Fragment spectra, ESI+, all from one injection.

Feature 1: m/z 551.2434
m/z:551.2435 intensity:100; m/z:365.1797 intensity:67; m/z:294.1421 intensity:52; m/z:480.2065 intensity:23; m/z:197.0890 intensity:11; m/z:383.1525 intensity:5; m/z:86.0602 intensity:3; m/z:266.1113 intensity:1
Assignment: Tentative composition C22H36N6NaO9+. Retention time: 1.1 min.
Fragment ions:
  551.2435 C22H36N6NaO9+ precursor
  480.2065 C19H31N5NaO8+ (loss of C3H5NO)
  383.1525 C11H23N6O9+
  294.1421 C12H21N3NaO4+
  86.0602 C4H8NO+

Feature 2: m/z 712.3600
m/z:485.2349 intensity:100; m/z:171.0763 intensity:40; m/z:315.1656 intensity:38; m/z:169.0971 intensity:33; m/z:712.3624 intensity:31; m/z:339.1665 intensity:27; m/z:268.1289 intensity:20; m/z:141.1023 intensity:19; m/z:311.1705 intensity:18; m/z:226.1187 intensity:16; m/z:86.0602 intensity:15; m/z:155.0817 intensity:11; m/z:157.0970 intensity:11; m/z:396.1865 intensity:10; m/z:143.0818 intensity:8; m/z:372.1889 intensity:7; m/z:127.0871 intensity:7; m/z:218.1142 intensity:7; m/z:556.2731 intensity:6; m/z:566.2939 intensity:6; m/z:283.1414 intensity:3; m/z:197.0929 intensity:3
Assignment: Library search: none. Tentative formulas, best first: C29H54N5O15+ (100% of fragment height). Low-mass fragments fit 171.0763 C7H11N2O3+, 169.0971 C8H13N2O2+, 157.0970 C7H13N2O2+, 155.0817 C7H11N2O2+, 143.0818 C6H11N2O2+, 141.1023 C7H13N2O+, 127.0871 C6H11N2O+, 86.0602 C4H8NO+. Retention time: 1.3 min.

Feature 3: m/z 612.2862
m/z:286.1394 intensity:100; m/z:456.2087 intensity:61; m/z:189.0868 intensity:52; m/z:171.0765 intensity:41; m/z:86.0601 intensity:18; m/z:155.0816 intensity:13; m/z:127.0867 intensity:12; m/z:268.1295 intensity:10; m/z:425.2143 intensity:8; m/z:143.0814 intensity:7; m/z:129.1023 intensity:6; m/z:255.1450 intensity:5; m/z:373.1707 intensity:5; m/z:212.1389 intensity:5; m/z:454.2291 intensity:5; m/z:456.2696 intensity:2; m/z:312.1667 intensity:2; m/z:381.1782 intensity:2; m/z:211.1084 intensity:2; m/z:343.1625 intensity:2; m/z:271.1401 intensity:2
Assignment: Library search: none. No confident formula. Low-mass fragments fit 171.0765 C7H11N2O3+, 155.0816 C7H11N2O2+, 143.0814 C6H11N2O2+, 129.1023 C6H13N2O+, 127.0867 C6H11N2O+, 86.0601 C4H8NO+. Retention time: 1.1 min.

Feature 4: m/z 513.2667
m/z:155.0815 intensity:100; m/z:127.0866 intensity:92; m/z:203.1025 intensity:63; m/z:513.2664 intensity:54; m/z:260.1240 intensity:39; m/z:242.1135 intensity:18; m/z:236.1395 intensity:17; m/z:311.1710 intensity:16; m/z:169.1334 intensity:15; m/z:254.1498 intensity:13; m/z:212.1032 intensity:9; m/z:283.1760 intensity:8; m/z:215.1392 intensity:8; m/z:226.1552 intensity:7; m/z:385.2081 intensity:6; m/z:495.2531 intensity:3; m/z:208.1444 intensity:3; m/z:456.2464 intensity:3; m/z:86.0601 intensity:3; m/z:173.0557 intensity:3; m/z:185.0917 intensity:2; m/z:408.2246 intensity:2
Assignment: Likely CC(C)C(NC(=O)C1CCCN1C(=O)CN)C(=O)NCC(=O)N1CCCC1C(=O)NC(CO)C(=O)O or a close isomer (C22H36N6O8, [M+H]+). Retention time: 0.9 min.
Fragment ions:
  513.2664 C22H37N6O8+ precursor
  385.2081 C17H29N4O6+
  260.1240 C10H18N3O5+
  254.1498 C12H20N3O3+
  242.1135 C10H16N3O4+
  236.1395 C12H18N3O2+
  226.1552 C11H20N3O2+
  215.1392 C10H19N2O3+
  212.1032 C9H14N3O3+
  203.1025 C8H15N2O4+
  169.1334 C9H17N2O+
  155.0815 C7H11N2O2+
  127.0866 C6H11N2O+
Candidates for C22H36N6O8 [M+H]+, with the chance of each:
  CC(C)C(NC(=O)C1CCCN1C(=O)CN)C(=O)NCC(=O)N1CCCC1C(=O)NC(CO)C(=O)O 72%
  something else 28%

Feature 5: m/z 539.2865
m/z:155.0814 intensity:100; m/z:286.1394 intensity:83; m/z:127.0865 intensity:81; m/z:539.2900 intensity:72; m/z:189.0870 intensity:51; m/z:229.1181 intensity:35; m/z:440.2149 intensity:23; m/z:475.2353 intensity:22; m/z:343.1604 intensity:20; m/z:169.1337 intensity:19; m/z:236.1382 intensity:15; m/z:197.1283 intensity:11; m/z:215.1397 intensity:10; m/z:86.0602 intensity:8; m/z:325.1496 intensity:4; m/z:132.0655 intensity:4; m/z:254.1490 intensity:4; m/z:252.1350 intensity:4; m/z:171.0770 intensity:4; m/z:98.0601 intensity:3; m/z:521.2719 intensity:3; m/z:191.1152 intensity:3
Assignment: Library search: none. No confident formula. Low-mass fragments fit 169.1337 C9H17N2O+, 155.0814 C7H11N2O2+, 127.0865 C6H11N2O+, 86.0602 C4H8NO+. Retention time: 1.0 min.

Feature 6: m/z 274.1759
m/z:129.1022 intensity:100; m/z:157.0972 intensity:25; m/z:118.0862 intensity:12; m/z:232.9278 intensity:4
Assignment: [M+H]+ of C12H23N3O4; a weak lead is Gly-Val-Val, CC(C)C(NC(=O)C(NC(=O)CN)C(C)C)C(=O)O or something close to it. Retention time: 1.0 min.
Fragment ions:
  157.0972 C7H13N2O2+
  129.1022 C6H13N2O+
  118.0862 C5H12NO2+
Candidates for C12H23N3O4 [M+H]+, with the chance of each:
  Gly-Val-Val, CC(C)C(NC(=O)C(NC(=O)CN)C(C)C)C(=O)O 63%
  something else 37%

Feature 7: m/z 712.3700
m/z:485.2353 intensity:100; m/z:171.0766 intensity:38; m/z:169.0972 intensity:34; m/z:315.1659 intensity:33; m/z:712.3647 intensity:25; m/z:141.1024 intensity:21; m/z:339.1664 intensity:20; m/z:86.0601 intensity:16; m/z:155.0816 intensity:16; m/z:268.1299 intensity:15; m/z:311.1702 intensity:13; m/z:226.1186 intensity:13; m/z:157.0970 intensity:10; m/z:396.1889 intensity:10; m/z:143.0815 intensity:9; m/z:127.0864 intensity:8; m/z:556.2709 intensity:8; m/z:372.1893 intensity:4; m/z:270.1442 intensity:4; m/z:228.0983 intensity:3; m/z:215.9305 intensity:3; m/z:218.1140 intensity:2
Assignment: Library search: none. No confident formula. Low-mass fragments fit 171.0766 C7H11N2O3+, 169.0972 C8H13N2O2+, 157.0970 C7H13N2O2+, 155.0816 C7H11N2O2+, 143.0815 C6H11N2O2+, 141.1024 C7H13N2O+, 127.0864 C6H11N2O+, 86.0601 C4H8NO+. Retention time: 1.2 min.

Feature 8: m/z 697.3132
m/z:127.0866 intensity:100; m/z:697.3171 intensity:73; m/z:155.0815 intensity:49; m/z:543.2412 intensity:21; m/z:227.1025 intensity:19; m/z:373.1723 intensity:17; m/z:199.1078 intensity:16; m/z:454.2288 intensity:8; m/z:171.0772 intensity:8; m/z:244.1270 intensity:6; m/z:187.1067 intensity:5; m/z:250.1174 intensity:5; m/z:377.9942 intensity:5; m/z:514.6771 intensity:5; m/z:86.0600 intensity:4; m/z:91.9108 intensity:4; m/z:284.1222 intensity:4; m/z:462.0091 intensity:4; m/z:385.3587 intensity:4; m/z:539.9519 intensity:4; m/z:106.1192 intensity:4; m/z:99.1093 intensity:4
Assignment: Tentative composition C29H45N8O12+. Retention time: 0.9 min.
Fragment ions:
  697.3171 C29H45N8O12+ precursor
  543.2412 C22H35N6O10+
  227.1025 C10H15N2O4+
  199.1078 C9H15N2O3+
  171.0772 C7H11N2O3+
  155.0815 C7H11N2O2+
  127.0866 C6H11N2O+
  86.0600 C4H8NO+
Candidates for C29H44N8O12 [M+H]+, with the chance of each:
  CC(NC(=O)CNC(=O)C(CCC(=O)O)NC(=O)C1CCCN1C(=O)CNC(=O)C1CC(O)CN1C(=O)C1CCCN1C(=O)CN)C(=O)O (in silico) 10%
  something else 90%

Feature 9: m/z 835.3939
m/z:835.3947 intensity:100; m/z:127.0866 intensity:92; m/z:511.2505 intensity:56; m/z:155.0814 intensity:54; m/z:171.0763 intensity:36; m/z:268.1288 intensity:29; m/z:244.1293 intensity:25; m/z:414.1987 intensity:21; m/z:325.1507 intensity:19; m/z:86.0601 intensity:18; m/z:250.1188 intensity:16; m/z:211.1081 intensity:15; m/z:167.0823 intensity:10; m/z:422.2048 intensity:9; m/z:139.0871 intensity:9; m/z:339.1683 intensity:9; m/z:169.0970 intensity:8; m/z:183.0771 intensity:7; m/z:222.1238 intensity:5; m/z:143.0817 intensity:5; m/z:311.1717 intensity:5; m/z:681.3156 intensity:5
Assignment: Likely formula C36H54N10O13 ([M+H]+, ion C36H55N10O13+). Retention time: 1.4 min.
Fragment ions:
  835.3947 C36H55N10O13+ precursor
  681.3156 C24H45N10O13+
  339.1683 C16H19N8O+
  325.1507 C14H21N4O5+
  311.1717 C14H23N4O4+
  268.1288 C12H18N3O4+
  250.1188 C12H16N3O3+
  244.1293 C10H18N3O4+
  222.1238 C11H16N3O2+
  211.1081 C10H15N2O3+
  183.0771 C8H11N2O3+
  171.0763 C7H11N2O3+
  169.0970 C8H13N2O2+
  167.0823 C8H11N2O2+
  155.0814 C7H11N2O2+
  143.0817 C6H11N2O2+
  139.0871 C7H11N2O+
  127.0866 C6H11N2O+
  86.0601 C4H8NO+
Candidates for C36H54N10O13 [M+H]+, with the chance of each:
  CC(NC(=O)C1CCCN1C(=O)CNC(=O)C1CC(O)CN1C(=O)C1CCCN1C(=O)CNC(=O)C1CC(O)CN1C(=O)C1CCCN1C(=O)CN)C(=O)NCC(=O)O (in silico) 18%
  something else 82%

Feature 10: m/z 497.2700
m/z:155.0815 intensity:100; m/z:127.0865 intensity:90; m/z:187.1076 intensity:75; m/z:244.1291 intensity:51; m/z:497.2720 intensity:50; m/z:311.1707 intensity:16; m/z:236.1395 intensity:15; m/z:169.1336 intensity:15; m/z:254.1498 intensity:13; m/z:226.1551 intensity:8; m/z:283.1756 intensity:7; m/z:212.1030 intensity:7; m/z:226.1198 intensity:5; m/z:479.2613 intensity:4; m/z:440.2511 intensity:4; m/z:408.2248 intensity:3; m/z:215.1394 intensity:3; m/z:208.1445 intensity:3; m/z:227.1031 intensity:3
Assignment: Likely CC(NC(=O)C1CCCN1C(=O)CNC(=O)C(NC(=O)C1CCCN1C(=O)CN)C(C)C)C(=O)O or a close isomer (C22H36N6O7, [M+H]+). Retention time: 1.4 min.
Fragment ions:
  497.2720 C22H37N6O7+ precursor
  311.1707 C14H23N4O4+
  254.1498 C12H20N3O3+
  244.1291 C10H18N3O4+
  236.1395 C12H18N3O2+
  226.1551 C11H20N3O2+
  212.1030 C9H14N3O3+
  187.1076 C8H15N2O3+
  169.1336 C9H17N2O+
  155.0815 C7H11N2O2+
  127.0865 C6H11N2O+
Candidates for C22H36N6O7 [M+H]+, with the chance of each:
  CC(NC(=O)C1CCCN1C(=O)CNC(=O)C(NC(=O)C1CCCN1C(=O)CN)C(C)C)C(=O)O 76%
  something else 24%

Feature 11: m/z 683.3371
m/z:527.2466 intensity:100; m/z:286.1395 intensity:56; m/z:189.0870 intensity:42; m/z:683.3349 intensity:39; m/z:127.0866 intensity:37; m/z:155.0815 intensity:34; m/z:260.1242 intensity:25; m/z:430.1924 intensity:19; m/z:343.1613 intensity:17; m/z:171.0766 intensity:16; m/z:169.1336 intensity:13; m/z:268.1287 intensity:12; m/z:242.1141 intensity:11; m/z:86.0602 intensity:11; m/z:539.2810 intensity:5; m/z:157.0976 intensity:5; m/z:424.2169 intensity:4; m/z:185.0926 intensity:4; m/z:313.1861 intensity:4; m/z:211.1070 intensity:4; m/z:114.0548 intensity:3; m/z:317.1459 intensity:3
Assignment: Likely formula C29H46N8O11 ([M+H]+, ion C29H47N8O11+). Retention time: 1.2 min.
Fragment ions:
  683.3349 C29H47N8O11+ precursor
  539.2810 C24H39N6O8+
  527.2466 C22H35N6O9+
  430.1924 C17H28N5O8+
  424.2169 C18H34NO10+
  343.1613 C14H23N4O6+
  286.1395 C12H20N3O5+
  268.1287 C12H18N3O4+
  260.1242 C10H18N3O5+
  189.0870 C7H13N2O4+
  171.0766 C7H11N2O3+
  169.1336 C9H17N2O+
  157.0976 C7H13N2O2+
  155.0815 C7H11N2O2+
  127.0866 C6H11N2O+
  86.0602 C4H8NO+

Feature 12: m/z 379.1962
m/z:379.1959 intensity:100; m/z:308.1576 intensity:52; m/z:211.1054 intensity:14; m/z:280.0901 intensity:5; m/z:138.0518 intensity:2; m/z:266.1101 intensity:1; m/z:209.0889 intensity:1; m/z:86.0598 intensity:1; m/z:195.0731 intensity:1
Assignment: Tentative composition C16H28N4NaO5+. Retention time: 1.2 min.
Fragment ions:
  379.1959 C16H28N4NaO5+ precursor
  308.1576 C13H23N3NaO4+ (loss of C3H5NO)
  280.0901 C10H15N3NaO5+ (loss of C6H13N)
  211.1054 C8H16N2NaO3+

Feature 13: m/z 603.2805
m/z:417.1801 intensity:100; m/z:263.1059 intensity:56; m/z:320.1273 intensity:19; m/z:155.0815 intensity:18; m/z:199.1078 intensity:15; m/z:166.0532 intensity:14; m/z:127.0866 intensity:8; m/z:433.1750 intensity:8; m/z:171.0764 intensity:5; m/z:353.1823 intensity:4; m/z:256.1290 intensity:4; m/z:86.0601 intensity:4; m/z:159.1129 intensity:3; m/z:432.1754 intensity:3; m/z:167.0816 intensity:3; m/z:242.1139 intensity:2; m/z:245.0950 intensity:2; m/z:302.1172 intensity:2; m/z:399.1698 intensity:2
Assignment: Likely formula C25H42N6O9S ([M+H]+, ion C25H43N6O9S+). Retention time: 1.1 min.
Fragment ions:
  433.1750 C17H29N4O7S+
  417.1801 C17H29N4O6S+
  353.1823 C16H25N4O5+
  256.1290 C11H18N3O4+
  199.1078 C9H15N2O3+
  171.0764 C7H11N2O3+
  166.0532 C5H12NO3S+
  155.0815 C7H11N2O2+
  127.0866 C6H11N2O+

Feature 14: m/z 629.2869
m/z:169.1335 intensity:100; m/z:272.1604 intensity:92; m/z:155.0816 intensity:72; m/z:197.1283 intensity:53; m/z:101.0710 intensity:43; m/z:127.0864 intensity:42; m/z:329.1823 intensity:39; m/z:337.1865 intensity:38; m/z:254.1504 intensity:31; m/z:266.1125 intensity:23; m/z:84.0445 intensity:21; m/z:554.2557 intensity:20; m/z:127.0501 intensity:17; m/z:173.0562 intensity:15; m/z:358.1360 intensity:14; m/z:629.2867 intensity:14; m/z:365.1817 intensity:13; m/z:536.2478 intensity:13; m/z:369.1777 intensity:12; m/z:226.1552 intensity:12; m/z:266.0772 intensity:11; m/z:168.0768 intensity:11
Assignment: Likely formula C25H40N8O11 ([M+H]+, ion C25H41N8O11+). Retention time: 0.8 min.
Fragment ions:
  629.2867 C25H41N8O11+ precursor
  554.2557 C23H36N7O9+ (loss of C2H5NO2)
  536.2478 C23H34N7O8+ (loss of C2H7NO3)
  369.1777 C16H25N4O6+
  358.1360 C13H20N5O7+
  272.1604 C12H22N3O4+
  266.1125 C10H14N6O3+•
  266.0772 C11H12N3O5+
  254.1504 C12H20N3O3+
  226.1552 C11H20N3O2+
  197.1283 C10H17N2O2+
  169.1335 C9H17N2O+
  168.0768 C7H10N3O2+
  155.0816 C7H11N2O2+
  127.0864 C6H11N2O+
  127.0501 C5H7N2O2+
  101.0710 C4H9N2O+
  84.0445 C4H6NO+
Candidates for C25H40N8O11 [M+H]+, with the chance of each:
  CC(C)C(NC(=O)C1CCCN1C(=O)CNC(=O)C(CCC(N)=O)NC(=O)C(CC(=O)O)NC(=O)CN)C(=O)NCC(=O)O (in silico) 17%
  something else 83%

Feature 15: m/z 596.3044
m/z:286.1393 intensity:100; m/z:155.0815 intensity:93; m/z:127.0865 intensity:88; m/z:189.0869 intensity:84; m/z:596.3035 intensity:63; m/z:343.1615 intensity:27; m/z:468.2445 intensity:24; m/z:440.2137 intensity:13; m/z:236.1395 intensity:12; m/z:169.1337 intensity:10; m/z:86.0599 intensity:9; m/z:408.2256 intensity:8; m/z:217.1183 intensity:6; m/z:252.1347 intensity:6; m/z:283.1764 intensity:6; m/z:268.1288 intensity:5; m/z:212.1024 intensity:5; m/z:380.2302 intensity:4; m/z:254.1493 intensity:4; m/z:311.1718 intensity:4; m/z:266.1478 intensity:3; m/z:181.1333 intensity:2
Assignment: Likely formula C26H41N7O9 ([M+H]+, ion C26H42N7O9+). Likely class: Polypeptides. Retention time: 1.1 min.
Fragment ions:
  596.3035 C26H42N7O9+ precursor
  468.2445 C21H34N5O7+
  440.2137 C19H30N5O7+
  380.2302 C18H30N5O4+
  343.1615 C14H23N4O6+
  286.1393 C12H20N3O5+
  283.1764 C13H23N4O3+
  268.1288 C12H18N3O4+
  252.1347 C12H18N3O3+
  236.1395 C12H18N3O2+
  217.1183 C9H17N2O4+
  212.1024 C9H14N3O3+
  189.0869 C7H13N2O4+
  169.1337 C9H17N2O+
  155.0815 C7H11N2O2+
  127.0865 C6H11N2O+
  86.0599 C4H8NO+
Candidates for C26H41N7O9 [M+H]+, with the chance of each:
  CC(C)C(NC(=O)C1CCCN1C(=O)CN)C(=O)NCC(=O)N1CCCC1C(=O)N1CC(O)CC1C(=O)NCC(=O)O (in silico) 13%
  something else 87%

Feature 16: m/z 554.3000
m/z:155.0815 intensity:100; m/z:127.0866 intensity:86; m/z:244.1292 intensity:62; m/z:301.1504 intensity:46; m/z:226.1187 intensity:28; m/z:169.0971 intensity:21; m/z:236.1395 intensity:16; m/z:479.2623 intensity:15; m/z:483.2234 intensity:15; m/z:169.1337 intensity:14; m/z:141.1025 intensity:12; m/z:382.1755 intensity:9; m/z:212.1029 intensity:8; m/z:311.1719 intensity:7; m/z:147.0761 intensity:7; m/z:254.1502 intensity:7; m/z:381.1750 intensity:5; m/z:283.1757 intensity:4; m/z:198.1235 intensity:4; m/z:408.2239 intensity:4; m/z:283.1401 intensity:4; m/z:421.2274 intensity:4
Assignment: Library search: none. Tentative formulas, best first: C26H44N5O6S+ (91% of fragment height). Low-mass fragments fit 169.1337 C9H17N2O+, 169.0971 C8H13N2O2+, 155.0815 C7H11N2O2+, 147.0761 C5H11N2O3+, 141.1025 C7H13N2O+, 127.0866 C6H11N2O+. Retention time: 1.3 min.

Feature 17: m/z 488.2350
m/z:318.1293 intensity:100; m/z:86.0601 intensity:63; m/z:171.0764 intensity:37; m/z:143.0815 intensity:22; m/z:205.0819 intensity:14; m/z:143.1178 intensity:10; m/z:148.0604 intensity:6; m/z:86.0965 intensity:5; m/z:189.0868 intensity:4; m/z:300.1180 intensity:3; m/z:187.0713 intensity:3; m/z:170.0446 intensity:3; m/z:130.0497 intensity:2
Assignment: [M+H]+ of C20H33N5O9; a weak lead is CC(C)CC(NC(=O)CN)C(=O)N1CC(O)CC1C(=O)NCC(=O)NC(CCC(=O)O)C(=O)O or something close to it. Likely class: Carboxylic acids and derivatives. Retention time: 1.0 min.
Fragment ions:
  318.1293 C12H20N3O7+
  205.0819 C7H13N2O5+
  171.0764 C7H11N2O3+
  148.0604 C5H10NO4+
  143.1178 C7H15N2O+
  143.0815 C6H11N2O2+
  86.0965 C5H12N+
  86.0601 C4H8NO+
Candidates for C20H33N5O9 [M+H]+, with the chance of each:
  CC(C)CC(NC(=O)CN)C(=O)N1CC(O)CC1C(=O)NCC(=O)NC(CCC(=O)O)C(=O)O 41%
  CCC(C)C(NC(=O)CN)C(=O)N1CC(O)CC1C(=O)NCC(=O)NC(CCC(=O)O)C(=O)O (in silico) 4%
  something else 55%

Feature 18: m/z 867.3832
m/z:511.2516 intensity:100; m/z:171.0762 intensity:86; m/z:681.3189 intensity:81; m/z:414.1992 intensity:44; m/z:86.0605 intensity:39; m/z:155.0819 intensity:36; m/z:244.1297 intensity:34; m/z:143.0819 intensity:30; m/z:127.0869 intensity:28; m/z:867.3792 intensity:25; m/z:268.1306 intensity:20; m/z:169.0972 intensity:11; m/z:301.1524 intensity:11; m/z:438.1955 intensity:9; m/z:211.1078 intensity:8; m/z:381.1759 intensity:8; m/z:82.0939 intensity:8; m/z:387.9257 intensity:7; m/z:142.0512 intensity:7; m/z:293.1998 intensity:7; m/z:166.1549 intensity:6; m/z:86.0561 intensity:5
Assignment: Tentative composition C36H55N10O15+. Retention time: 1.0 min.
Fragment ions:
  867.3792 C36H55N10O15+ precursor
  301.1524 C13H17N8O+
  268.1306 C13H14N7+
  211.1078 C10H15N2O3+
  171.0762 C7H11N2O3+
  169.0972 C8H13N2O2+
  155.0819 C7H11N2O2+
  143.0819 C6H11N2O2+
  127.0869 C6H11N2O+
  86.0605 C4H8NO+

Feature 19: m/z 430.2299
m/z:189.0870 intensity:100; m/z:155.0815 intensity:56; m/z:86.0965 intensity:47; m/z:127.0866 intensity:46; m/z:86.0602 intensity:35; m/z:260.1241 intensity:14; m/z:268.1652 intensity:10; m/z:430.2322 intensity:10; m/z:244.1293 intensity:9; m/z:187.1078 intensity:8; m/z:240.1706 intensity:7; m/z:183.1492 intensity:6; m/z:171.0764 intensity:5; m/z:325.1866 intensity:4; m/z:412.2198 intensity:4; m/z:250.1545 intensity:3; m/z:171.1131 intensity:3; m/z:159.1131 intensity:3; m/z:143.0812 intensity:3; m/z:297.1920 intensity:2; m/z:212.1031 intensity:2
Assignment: Likely formula C18H31N5O7 ([M+H]+, ion C18H32N5O7+). Likely class: Polypeptides. Retention time: 0.8 min.
Fragment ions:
  430.2322 C18H32N5O7+ precursor
  412.2198 C18H30N5O6+ (loss of H2O)
  325.1866 C15H25N4O4+
  268.1652 C13H22N3O3+
  260.1241 C10H18N3O5+
  244.1293 C10H18N3O4+
  240.1706 C12H22N3O2+
  189.0870 C7H13N2O4+
  187.1078 C8H15N2O3+
  183.1492 C10H19N2O+
  171.0764 C7H11N2O3+
  155.0815 C7H11N2O2+
  127.0866 C6H11N2O+
  86.0965 C5H12N+
  86.0602 C4H8NO+
Candidates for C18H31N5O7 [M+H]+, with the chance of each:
  CC(C)CC(NC(=O)C1CCCN1C(=O)CN)C(=O)NCC(=O)NC(CO)C(=O)O 7%
  CCC(C)C(NC(=O)C1CCCN1C(=O)CN)C(=O)NCC(=O)NC(CO)C(=O)O 4%
  something else 89%

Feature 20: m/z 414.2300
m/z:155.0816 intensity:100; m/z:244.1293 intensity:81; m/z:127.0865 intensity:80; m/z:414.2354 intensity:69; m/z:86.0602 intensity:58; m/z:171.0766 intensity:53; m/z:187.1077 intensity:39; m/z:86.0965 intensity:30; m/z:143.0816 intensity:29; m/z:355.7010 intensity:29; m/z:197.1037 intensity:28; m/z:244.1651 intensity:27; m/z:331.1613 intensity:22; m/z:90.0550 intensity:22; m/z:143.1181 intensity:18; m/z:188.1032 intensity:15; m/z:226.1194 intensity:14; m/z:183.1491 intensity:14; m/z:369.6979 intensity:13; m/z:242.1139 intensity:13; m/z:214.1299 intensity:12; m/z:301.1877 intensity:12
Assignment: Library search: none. No confident formula. Low-mass fragments fit 171.0766 C7H11N2O3+, 155.0816 C7H11N2O2+, 143.1181 C7H15N2O+, 143.0816 C6H11N2O2+, 127.0865 C6H11N2O+, 90.0550 C3H8NO2+, 86.0965 C5H12N+, 86.0602 C4H8NO+. Retention time: 1.4 min.

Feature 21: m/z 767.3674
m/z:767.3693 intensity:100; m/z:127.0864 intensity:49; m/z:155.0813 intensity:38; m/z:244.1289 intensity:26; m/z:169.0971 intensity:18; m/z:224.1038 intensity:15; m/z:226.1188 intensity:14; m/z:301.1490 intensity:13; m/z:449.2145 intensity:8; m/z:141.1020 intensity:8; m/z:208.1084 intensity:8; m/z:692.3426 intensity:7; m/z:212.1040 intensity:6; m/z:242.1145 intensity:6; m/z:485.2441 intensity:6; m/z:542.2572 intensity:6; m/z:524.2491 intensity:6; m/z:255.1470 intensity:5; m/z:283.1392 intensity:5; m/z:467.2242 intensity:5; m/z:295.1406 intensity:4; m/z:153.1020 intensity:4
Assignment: Likely formula C32H50N10O12 ([M+H]+, ion C32H51N10O12+). Retention time: 1.2 min.
Fragment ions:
  767.3693 C32H51N10O12+ precursor
  542.2572 C22H36N7O9+
  301.1490 C11H25O9+
  244.1289 C10H18N3O4+
  226.1188 C10H16N3O3+
  224.1038 C10H14N3O3+
  208.1084 C10H14N3O2+
  169.0971 C8H13N2O2+
  155.0813 C7H11N2O2+
  153.1020 C8H13N2O+
  141.1020 C7H13N2O+
  127.0864 C6H11N2O+
Candidates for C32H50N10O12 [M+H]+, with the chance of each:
  CC(NC(=O)C1CCCN1C(=O)CN)C(=O)NCC(=O)N1CCCC1C(=O)NC(CO)C(=O)NCC(=O)N1CCCC1C(=O)NC(C)C(=O)NCC(=O)O (in silico) 12%
  something else 88%

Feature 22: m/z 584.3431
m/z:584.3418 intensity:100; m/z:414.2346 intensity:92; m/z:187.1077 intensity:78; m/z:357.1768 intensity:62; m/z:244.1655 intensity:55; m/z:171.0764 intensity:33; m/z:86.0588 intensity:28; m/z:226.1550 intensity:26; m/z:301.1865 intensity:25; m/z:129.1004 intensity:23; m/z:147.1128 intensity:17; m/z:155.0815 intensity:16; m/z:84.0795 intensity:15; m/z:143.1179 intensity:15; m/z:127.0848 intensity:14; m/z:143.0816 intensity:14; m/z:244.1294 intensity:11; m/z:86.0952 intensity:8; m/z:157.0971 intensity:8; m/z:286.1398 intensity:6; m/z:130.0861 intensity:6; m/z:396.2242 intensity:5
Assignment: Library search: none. No confident formula. Low-mass fragments fit 171.0764 C7H11N2O3+, 157.0971 C7H13N2O2+, 155.0815 C7H11N2O2+, 147.1128 C6H15N2O2+, 143.1179 C7H15N2O+, 143.0816 C6H11N2O2+, 130.0861 C6H12NO2+. Retention time: 0.8 min.

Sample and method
Source: Pseudomonas sp. 1606 and Bacillus
MS platform: Q Exactive
Study design: Interaction between Pseudomonas sp. 1606 and Bacillus velezensis FZB42 grown on solid KB medium. Monocultures, co-cultures with FZB42 and mutants, and interaction areas were sampled at 24 h and 48 h.
Preparation in this study: Bacteria grown on solid KB agar; agar extracts analysed by LC-MS/MS on a Q Exactive.
This injection: strain: FZB42; time: 48 h
Title: Pseud Bac interaction
Accession: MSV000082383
